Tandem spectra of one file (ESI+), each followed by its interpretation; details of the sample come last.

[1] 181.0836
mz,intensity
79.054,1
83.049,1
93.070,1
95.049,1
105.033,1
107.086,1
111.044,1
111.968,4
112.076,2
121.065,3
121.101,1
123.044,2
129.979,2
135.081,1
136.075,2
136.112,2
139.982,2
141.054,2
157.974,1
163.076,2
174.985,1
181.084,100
Ion formula probably C8H14NaO3+. This scan alone may not settle the call. Elutes at 1.1 min.

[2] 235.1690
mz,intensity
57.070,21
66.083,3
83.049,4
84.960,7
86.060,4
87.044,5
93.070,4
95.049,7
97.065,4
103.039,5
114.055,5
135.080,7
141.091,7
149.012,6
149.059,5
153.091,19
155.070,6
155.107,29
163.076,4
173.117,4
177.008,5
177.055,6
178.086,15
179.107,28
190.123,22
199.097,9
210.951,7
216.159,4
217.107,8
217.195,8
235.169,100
C15H23O2+; most likely C15H22O2 as [M+H]+. No structure assigned. Elutes at 1.1 min.
Structure candidates for C15H22O2 [M+H]+, most likely first: 3,5-Di-tert-butylsalicylaldehyde, CC(C)(C)c1cc(C=O)c(O)c(C(C)(C)C)c1 (7%); 3,5-Ditert-butyl-4-hydroxybenzaldehyde, CC(C)(C)c1cc(C=O)cc(C(C)(C)C)c1O (5%); something else (88%)
Peak assignments: 57.070 = C4H9+; 83.049 = C5H7O+; 87.044 = C4H7O2+; 93.070 = C7H9+; 95.049 = C6H7O+; 97.065 = C6H9O+; 135.080 = C9H11O+; 141.091 = C8H13O2+ loss of C7H10; 149.059 = C9H9O2+ loss of C6H14; 153.091 = C9H13O2+ loss of C6H10; 155.107 = C9H15O2+ loss of C6H8; 163.076 = C10H11O2+ loss of C5H12; 179.107 = C11H15O2+ loss of C4H8; 235.169 = C15H23O2+ precursor

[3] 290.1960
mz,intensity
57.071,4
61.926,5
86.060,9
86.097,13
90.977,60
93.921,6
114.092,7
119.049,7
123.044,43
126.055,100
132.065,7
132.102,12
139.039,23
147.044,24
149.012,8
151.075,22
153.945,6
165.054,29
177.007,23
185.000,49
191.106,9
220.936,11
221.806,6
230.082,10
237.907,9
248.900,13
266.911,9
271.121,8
Ion formula probably C14H28NO5+. This scan alone may not settle the call. Elutes at 1.1 min.
Peak assignments: 57.071 = C4H9+; 86.060 = C4H8NO+; 86.097 = C5H12N+; 114.092 = C6H12NO+; 119.049 = C8H7O+; 123.044 = C7H7O2+; 126.055 = C6H8NO2+; 132.065 = C5H10NO3+; 132.102 = C6H14NO2+; 139.039 = C7H7O3+; 147.044 = C9H7O2+; 151.075 = C9H11O2+; 191.106 = C12H15O2+ loss of C2H13NO3

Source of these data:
Sample origin: Homo sapiens
Mass spectrometer: Q Exactive
Time: day 5
Method: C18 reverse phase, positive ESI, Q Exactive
Extract: ethanol-water (9:1)
Material: feces
Accession: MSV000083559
